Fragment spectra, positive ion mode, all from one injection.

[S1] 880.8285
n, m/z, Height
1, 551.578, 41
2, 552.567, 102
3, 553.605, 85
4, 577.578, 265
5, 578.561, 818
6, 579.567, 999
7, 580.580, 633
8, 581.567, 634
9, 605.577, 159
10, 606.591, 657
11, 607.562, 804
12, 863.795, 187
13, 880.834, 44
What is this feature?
Best ion formula, uncertain: C55H108NO6+. What was isolated is the M+2 isotope of that ion. tR 28.7 min.

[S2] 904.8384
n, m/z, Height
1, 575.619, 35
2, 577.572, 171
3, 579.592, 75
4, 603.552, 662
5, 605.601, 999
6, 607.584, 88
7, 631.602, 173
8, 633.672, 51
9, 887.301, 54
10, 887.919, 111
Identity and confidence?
Ion formula C57H110NO6+; adduct and structure open. This scan alone may not settle the call. tR 28.8 min.

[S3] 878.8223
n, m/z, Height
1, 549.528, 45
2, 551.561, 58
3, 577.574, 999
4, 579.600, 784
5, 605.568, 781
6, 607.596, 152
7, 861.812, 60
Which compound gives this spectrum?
Best ion formula, uncertain: C55H108NO6+. tR 28.8 min.

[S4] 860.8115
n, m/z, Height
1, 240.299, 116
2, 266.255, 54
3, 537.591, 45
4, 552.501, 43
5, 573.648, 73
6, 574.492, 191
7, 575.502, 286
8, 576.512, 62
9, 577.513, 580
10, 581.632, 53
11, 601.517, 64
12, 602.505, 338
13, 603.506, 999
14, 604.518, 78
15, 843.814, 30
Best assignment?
Ion formula C55H106NO5+; adduct and structure open. This scan alone may not settle the call. Much of the strong signal is not assigned to this ion. tR 28.9 min.

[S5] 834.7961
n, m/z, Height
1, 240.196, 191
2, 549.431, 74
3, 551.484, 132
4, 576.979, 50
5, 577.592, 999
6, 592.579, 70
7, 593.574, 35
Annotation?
Best ion formula, uncertain: C53H104NO5+. This scan alone may not settle the call. tR 28.9 min.

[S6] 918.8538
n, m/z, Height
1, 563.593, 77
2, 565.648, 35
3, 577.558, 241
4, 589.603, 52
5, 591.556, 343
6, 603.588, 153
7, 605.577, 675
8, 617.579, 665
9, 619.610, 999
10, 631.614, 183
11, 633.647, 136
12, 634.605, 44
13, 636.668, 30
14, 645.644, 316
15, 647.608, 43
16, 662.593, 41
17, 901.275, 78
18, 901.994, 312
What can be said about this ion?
Best ion formula, uncertain: C58H112NO6+. Class: Glycerolipids. (p = 0.82). tR 28.9 min.

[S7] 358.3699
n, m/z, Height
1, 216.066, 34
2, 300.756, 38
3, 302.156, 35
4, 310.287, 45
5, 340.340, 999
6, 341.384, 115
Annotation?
Best ion formula, uncertain: C22H48NO2+. tR 28.9 min.

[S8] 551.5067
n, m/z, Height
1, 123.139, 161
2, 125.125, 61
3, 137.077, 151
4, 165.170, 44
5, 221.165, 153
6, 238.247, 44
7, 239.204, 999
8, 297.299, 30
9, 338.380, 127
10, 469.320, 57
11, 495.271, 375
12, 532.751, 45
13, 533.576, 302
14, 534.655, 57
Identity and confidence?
Ion formula C35H67O4+; adduct and structure open. This scan alone may not settle the call. tR 28.9 min.

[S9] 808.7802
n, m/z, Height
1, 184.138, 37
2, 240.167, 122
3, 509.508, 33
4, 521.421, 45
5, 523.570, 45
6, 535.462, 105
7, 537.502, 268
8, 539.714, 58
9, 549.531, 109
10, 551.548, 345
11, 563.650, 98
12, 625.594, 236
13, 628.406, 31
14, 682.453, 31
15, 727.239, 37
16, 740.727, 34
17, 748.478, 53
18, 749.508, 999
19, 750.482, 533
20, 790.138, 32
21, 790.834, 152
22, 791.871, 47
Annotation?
Best ion formula, uncertain: C51H102NO5+. Much of the strong signal is not assigned to this ion. tR 28.9 min.

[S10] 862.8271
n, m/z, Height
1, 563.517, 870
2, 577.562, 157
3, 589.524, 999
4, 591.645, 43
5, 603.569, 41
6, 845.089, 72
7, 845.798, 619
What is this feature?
Ion formula C55H108NO5+; adduct and structure open. Much of the strong signal is not assigned to this ion. tR 29.0 min.

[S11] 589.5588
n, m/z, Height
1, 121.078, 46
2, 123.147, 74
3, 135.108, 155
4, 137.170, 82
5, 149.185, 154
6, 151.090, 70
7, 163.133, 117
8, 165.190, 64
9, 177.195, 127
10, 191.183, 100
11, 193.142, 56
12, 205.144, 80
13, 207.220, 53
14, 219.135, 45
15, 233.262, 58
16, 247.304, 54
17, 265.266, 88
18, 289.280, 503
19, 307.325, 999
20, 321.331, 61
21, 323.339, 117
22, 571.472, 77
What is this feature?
Best ion formula, uncertain: C39H73O3+. This scan alone may not settle the call. Much of the strong signal is not assigned to this ion. tR 29.0 min.

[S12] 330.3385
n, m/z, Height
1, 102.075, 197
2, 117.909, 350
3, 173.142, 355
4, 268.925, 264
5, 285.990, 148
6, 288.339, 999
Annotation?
Best ion formula, uncertain: C20H44NO2+. tR 29.0 min.

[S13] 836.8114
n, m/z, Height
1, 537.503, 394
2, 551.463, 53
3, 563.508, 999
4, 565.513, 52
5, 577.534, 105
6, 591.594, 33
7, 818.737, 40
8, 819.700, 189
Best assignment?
Best ion formula, uncertain: C53H106NO5+. Much of the strong signal is not assigned to this ion. tR 29.0 min.

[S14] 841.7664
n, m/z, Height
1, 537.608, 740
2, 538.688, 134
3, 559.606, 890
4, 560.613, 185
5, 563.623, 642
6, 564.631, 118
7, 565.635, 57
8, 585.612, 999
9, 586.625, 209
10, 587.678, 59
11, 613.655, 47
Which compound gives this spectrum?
Ion formula C53H102NaO5+; adduct and structure open. This ion alone may not settle the call. tR 29.0 min.

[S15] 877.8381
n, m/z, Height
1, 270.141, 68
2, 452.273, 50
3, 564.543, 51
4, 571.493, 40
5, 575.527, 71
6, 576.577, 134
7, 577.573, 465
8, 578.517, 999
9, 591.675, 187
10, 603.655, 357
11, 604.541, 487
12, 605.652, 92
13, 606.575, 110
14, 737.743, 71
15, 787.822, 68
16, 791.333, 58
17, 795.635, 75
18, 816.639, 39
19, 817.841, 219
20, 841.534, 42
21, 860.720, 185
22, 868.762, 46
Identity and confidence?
Best ion formula, uncertain: C55H109N2O5+. This scan alone may not settle the call. tR 29.0 min.

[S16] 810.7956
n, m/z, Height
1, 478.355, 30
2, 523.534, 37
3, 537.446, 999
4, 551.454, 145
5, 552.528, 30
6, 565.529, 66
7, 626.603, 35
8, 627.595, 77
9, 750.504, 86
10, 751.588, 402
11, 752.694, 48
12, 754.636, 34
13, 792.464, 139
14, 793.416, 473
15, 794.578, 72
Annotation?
Best ion formula, uncertain: C51H104NO5+. Much of the strong signal is not assigned to this ion. tR 29.1 min.

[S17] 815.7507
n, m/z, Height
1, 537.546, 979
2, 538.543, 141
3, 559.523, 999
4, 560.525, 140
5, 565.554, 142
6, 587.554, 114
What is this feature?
Best ion formula, uncertain: C51H100NaO5+. This ion alone may not settle the call. tR 29.1 min.

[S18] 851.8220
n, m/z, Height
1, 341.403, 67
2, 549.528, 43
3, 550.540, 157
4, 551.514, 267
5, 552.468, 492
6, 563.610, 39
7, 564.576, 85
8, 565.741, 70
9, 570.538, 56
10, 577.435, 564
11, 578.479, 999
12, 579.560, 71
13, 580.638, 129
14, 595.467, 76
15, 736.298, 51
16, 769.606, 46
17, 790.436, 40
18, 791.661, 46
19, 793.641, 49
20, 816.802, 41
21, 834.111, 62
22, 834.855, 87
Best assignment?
Best ion formula, uncertain: C53H107N2O5+. This scan alone may not settle the call. tR 29.1 min.

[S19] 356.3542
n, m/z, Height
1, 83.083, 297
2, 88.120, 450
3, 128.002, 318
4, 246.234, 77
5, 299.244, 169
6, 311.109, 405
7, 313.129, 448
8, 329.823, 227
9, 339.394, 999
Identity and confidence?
Ion formula C22H46NO2+; adduct and structure open. Much of the strong signal is not assigned to this ion. tR 29.1 min.

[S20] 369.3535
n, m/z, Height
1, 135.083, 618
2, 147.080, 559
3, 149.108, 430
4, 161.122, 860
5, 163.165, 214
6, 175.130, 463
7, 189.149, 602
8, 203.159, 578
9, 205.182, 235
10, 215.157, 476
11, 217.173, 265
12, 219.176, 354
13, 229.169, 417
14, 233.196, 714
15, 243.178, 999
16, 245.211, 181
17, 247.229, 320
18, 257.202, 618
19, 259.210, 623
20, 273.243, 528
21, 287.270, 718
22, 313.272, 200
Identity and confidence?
Ion formula C27H45+; adduct and structure open. This scan alone may not settle the call. Much of the strong signal is not assigned to this ion. tR 29.1 min.

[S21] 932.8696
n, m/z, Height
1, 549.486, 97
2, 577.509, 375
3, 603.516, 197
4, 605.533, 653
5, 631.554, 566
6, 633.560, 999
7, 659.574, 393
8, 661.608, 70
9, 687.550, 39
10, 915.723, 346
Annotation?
Ion formula C59H114NO6+; adduct and structure open. Much of the strong signal is not assigned to this ion. tR 29.1 min.

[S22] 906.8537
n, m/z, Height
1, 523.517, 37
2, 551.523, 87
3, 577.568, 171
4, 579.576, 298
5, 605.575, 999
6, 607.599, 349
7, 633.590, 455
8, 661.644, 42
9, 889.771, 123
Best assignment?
Ion formula C57H112NO6+; adduct and structure open. tR 29.1 min.

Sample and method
Organism or sample type: Homo sapiens
Instrument: LTQ Orbitrap Velos
Material: cells
Strain: HEK293T
Treatment: viral protein ORF3a plasmid
Time: 48 h
Title: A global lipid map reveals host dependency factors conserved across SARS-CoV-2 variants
